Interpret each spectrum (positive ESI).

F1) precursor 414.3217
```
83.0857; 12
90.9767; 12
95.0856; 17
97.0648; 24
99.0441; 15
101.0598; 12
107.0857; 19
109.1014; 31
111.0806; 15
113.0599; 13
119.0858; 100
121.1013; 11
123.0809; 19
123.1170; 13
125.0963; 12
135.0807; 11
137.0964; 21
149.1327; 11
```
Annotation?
Fragment formulas: 137.0964 C9H13O+, 119.0858 C9H11+, 109.1014 C8H13+, 107.0857 C8H11+, 97.0648 C6H9O+, 95.0856 C7H11+. Best ion formula, uncertain: C23H44NO5+. (p = 0.87). RT 5.0 min.

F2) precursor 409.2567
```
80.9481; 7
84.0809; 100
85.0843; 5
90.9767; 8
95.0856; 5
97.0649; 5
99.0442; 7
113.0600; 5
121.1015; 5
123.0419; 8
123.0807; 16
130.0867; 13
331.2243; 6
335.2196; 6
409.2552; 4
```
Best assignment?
Fragments with one fitting formula: 130.0867 C6H12NO2+, 113.0600 C6H9O2+, 99.0442 C5H7O2+, 97.0649 C6H9O+, 84.0809 C5H10N+. RT 4.9 min.

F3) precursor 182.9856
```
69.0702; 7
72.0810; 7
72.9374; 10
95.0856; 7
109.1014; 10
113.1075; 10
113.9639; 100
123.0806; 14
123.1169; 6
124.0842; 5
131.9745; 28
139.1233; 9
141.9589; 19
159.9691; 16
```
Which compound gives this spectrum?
Reads as inorganic or metal-containing ion. (p = 0.80). RT 4.9 min.

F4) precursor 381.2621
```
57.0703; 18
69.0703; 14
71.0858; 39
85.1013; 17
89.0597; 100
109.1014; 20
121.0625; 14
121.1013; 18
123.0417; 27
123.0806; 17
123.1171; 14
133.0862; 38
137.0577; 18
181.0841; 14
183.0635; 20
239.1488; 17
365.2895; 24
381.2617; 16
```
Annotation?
Best ion formula, uncertain: C20H38NaO5+. This ion alone may not settle the call. (p = 0.51). RT 5.0 min.

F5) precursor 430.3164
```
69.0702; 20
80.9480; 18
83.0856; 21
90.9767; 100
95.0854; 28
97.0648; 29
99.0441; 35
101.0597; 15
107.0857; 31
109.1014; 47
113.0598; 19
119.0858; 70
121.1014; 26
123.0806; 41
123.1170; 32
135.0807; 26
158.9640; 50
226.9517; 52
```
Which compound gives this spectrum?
Fragments with one fitting formula: 123.1170 C9H15+, 119.0858 C9H11+, 109.1014 C8H13+, 107.0857 C8H11+, 99.0441 C5H7O2+. RT 5.1 min.

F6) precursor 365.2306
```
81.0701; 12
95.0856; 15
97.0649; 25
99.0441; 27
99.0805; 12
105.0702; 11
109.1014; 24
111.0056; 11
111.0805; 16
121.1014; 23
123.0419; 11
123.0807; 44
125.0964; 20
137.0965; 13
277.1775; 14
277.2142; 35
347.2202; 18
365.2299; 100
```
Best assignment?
Fragments: 347.2202 C19H32NaO4+, 277.2142 C16H30NaO2+, 125.0964 C8H13O+, 109.1014 C8H13+, 99.0441 C5H7O2+, 97.0649 C6H9O+. Best ion formula, uncertain: C19H34NaO5+. (p = 0.53). RT 4.8 min.
Candidates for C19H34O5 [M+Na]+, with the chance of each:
- CCC1OC(=O)CC(O)C(C)C(O)C(C)CCC(=O)C(C)CC1C 0.12
- CC1CCCOC(=O)CC(O)C(C)C(=O)C(C)C(O)C(C)CCC1 0.03
- CC1CCCC(O)CCCOC(=O)CC(O)C(C)(C)C(=O)C(C)C1 0.03
- other 0.82

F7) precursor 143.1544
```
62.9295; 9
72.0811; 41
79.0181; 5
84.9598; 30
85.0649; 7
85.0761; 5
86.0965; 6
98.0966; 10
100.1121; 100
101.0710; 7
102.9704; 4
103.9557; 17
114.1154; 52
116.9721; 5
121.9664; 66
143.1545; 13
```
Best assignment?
Likely formula C8H18N2 ([M+H]+, ion C8H19N2+). (p = 0.79). RT 4.9 min.

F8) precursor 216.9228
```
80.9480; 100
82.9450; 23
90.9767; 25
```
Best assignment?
Reads as salt cluster ion (C2O2ClF3Na3+). (p = 0.97). RT 5.2 min.

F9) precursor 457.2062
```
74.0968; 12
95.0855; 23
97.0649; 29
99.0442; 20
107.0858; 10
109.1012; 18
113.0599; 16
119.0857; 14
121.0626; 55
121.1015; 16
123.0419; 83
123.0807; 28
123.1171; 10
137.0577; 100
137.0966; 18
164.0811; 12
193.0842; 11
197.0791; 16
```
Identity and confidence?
Fragments with one fitting formula: 137.0966 C9H13O+, 109.1012 C8H13+, 99.0442 C5H7O2+, 97.0649 C6H9O+, 95.0855 C7H11+. RT 4.8 min.

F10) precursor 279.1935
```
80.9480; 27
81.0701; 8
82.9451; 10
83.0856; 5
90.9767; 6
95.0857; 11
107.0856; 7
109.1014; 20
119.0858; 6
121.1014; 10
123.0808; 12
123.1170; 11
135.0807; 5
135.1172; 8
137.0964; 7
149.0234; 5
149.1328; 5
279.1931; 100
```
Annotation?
Likely formula C15H28O3 ([M+Na]+, ion C15H28NaO3+). This ion alone may not settle the call. (p = 0.88). RT 4.8 min.

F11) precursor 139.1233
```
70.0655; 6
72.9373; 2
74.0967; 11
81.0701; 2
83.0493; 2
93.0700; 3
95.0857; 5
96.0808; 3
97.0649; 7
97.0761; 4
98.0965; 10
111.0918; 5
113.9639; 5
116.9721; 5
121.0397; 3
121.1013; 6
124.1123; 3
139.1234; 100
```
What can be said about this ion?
Best ion formula, uncertain: C8H15N2+. This spectrum alone may not be enough to confirm it. (p = 0.73). RT 4.8 min.

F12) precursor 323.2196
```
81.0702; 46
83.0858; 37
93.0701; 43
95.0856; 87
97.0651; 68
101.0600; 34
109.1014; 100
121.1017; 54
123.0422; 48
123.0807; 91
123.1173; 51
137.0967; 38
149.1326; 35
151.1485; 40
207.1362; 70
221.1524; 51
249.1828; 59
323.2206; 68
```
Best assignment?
Ranked ion formulas (unconfirmed): C17H32NaO4+ (100% of fragment height). Fragments with one fitting formula: 123.1173 C9H15+, 109.1014 C8H13+, 97.0651 C6H9O+, 95.0856 C7H11+, 81.0702 C6H9+. RT 4.9 min.

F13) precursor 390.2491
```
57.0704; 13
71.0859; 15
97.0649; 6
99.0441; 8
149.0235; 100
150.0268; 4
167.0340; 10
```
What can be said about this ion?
Best ion formula, uncertain: C19H36NO7+. This spectrum alone may not be enough to confirm it. (p = 0.60). RT 4.9 min.

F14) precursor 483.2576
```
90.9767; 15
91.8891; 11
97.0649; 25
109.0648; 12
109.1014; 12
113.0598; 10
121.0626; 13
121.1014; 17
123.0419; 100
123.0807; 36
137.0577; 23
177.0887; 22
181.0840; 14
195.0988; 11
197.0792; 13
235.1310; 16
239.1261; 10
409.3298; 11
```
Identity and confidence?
Ranked ion formulas (unconfirmed): C23H40NaO9+ (87% of fragment height). Fragments with one fitting formula: 113.0598 C6H9O2+, 109.1014 C8H13+, 109.0648 C7H9O+, 97.0649 C6H9O+. RT 4.9 min.

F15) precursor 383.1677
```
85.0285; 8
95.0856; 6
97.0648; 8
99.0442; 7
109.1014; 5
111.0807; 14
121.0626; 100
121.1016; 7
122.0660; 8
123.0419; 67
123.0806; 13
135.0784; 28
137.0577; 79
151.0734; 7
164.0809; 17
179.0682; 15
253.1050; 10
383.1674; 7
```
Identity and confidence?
Likely formula C17H28O8 ([M+Na]+, ion C17H28NaO8+). (p = 0.88). RT 4.9 min.

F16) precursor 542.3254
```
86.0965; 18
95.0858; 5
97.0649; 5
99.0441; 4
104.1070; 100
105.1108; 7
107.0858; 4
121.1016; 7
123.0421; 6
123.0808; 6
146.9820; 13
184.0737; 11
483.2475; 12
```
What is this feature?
Main product ions: 104.1070 C5H14NO+, 86.0965 C5H12N+. Likely formula C26H50NO7P ([M+Na]+, ion C26H50NNaO7P+). Likely class: Glycerophospholipids. (p = 0.92). RT 5.1 min.

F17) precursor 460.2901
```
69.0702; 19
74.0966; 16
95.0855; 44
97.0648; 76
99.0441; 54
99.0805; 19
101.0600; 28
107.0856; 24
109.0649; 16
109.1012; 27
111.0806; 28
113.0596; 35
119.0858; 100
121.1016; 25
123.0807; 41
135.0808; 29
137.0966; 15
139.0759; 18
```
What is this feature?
Main product ions: 135.0808 C9H11O+, 119.0858 C9H11+, 113.0596 C6H9O2+, 99.0441 C5H7O2+, 97.0648 C6H9O+, 95.0855 C7H11+. Likely formula C23H38O8 ([M+NH4]+, ion C23H42NO8+). (p = 0.78). RT 5.0 min.

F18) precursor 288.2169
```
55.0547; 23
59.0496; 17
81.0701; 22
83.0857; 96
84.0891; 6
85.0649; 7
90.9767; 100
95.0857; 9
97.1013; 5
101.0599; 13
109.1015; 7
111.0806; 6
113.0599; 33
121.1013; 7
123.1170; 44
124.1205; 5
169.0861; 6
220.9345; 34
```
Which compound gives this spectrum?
Likely formula C15H26O4 ([M+NH4]+, ion C15H30NO4+). (p = 0.94). RT 5.0 min.

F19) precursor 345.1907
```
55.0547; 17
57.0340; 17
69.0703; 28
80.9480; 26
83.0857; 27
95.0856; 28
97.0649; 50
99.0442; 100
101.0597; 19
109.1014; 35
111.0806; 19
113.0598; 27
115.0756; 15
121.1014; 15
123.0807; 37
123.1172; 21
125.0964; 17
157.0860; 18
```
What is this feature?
Peaks explained: 109.1014 C8H13+, 99.0442 C5H7O2+, 97.0649 C6H9O+, 95.0856 C7H11+. Best ion formula, uncertain: C17H29O7+. (p = 0.75). RT 4.8 min.

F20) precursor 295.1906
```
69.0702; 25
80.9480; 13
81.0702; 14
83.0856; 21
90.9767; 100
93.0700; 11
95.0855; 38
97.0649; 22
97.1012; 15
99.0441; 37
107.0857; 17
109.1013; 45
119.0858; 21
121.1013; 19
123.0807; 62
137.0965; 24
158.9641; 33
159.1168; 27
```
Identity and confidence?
Best ion formula, uncertain: C17H27O4+. (p = 0.76). RT 5.0 min.

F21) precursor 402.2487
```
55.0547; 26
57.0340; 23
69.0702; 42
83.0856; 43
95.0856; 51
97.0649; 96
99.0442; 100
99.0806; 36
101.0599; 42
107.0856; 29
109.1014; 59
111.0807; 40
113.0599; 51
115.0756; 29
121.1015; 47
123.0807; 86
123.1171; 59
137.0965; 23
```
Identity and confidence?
Best ion formula, uncertain: C20H36NO7+. (p = 0.76). RT 4.8 min.

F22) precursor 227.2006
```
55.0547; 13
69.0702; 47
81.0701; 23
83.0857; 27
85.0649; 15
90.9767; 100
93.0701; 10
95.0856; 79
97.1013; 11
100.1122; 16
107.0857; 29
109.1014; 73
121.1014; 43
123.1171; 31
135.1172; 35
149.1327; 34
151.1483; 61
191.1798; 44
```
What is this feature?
Peaks explained: 109.1014 C8H13+, 95.0856 C7H11+. Likely formula C14H26O2 ([M+H]+, ion C14H27O2+). (p = 0.95). RT 4.8 min.

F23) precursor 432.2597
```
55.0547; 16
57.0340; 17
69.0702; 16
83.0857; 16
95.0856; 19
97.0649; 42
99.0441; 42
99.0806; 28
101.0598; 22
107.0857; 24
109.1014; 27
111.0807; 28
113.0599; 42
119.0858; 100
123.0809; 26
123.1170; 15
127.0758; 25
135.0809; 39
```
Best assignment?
Assigned ions: 119.0858 C9H11+, 113.0599 C6H9O2+, 99.0441 C5H7O2+. Best ion formula, uncertain: C21H38NO8+. (p = 0.83). RT 5.0 min.

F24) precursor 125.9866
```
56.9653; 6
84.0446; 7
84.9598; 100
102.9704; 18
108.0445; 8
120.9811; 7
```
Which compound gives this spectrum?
Reads as calcium adduct ion (CaC3H4NO2+). (p = 0.65). RT 4.8 min.

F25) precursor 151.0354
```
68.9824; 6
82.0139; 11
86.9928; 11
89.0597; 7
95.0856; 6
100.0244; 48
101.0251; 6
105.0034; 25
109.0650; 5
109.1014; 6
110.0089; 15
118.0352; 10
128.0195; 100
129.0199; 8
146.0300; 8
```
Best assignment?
Reads as magnesium adduct ion (MgC5H7N2O2+). (p = 0.79). RT 5.0 min.

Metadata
Species: Mus musculus
Acquired on: Q Exactive
Preparation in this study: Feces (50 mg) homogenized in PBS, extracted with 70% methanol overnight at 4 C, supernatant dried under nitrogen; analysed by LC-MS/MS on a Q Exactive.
Material: feces
Treatment: mono-colonized with Lactobacillus plantarum
Title: Mono-Colonized GF Reporter Mice
Keywords: Germ-free, Mouse
MassIVE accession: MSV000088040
